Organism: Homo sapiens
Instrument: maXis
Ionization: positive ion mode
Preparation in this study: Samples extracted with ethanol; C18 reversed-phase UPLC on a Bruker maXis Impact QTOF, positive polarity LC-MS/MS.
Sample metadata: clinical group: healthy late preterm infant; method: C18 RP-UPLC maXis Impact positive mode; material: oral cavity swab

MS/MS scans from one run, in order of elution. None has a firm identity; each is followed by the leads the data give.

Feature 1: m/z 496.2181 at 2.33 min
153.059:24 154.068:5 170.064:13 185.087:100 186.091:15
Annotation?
Candidate ion formulas, none certain: C21H38NO10S+ (score 0.08, explains 100%).

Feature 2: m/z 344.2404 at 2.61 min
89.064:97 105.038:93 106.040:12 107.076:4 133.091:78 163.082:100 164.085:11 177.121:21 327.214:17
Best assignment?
Tentative composition C18H34NO5+. This spectrum alone may not be enough to confirm it. Some main peaks are unassigned, so the spectrum may be mixed.

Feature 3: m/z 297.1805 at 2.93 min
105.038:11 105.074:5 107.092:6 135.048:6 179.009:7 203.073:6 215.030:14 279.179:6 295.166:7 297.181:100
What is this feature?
Tentative composition C15H25N2O4+. A better scan would help confirm this.

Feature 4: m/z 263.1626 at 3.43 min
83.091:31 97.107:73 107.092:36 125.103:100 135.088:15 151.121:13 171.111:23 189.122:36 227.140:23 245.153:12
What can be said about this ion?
Tentative composition C14H24NaO3+. This spectrum alone may not be enough to confirm it. Some main peaks are unassigned, so the spectrum may be mixed.

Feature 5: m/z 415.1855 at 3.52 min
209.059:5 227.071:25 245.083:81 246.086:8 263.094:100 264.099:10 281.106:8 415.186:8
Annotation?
Candidate ion formulas, none certain: C22H27N2O6+ (score 0.19, explains 98%).

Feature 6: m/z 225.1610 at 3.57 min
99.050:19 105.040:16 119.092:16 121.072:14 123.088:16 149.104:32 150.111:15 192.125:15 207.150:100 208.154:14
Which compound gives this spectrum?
Precursor loses H2O to 207.150.

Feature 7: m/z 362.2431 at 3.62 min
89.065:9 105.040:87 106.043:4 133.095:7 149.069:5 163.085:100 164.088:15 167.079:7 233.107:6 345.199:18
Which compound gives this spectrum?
Tentative composition C20H32N3O3+. This ion alone may not settle the call. Some main peaks are unassigned, so the spectrum may be mixed.

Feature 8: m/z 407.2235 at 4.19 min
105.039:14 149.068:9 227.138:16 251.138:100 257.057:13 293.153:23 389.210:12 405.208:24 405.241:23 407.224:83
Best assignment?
Ion C18H32N4NaO5+, likely [M+Na]+ of C18H32N4O5; structure open. This ion alone may not settle the call. Confidence 0.70.
Peaks: m/z 293.153 C15H21N2O4+ (loss of C3H11N2NaO) | m/z 407.224 C18H32N4NaO5+ precursor

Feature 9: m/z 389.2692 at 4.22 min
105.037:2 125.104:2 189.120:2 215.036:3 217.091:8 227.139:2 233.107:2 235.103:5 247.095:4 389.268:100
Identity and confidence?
The ion is C24H37O4+. A better scan would help confirm this.

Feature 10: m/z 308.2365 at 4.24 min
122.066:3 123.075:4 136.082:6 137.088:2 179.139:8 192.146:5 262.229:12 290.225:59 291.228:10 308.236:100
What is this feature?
Candidate ion formulas, none certain: C17H30N3O2+ (score 0.15, explains 44%). Precursor loses H2O to 290.225, CH2O2 to 262.229.

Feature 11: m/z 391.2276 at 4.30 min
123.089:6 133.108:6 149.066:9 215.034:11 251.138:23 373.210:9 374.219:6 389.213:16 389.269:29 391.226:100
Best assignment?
Tentative composition C20H33F2O5+. A better scan would help confirm this.

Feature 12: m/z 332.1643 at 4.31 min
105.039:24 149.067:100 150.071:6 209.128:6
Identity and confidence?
The ion is C16H27ClNO4+. A better scan would help confirm this. Confidence 0.92.

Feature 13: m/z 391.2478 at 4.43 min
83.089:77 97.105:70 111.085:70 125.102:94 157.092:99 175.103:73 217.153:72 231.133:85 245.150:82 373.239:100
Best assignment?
Tentative composition C21H36NaO5+. This ion alone may not settle the call. Some main peaks are unassigned, so the spectrum may be mixed.

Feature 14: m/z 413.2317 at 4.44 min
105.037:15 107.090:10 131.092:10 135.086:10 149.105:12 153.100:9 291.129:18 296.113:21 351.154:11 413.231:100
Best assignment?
No confident match or formula.

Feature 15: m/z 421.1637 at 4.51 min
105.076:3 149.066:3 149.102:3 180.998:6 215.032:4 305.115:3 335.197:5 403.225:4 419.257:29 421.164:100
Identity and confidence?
Tentative composition C23H26NaO6+. This ion alone may not settle the call.
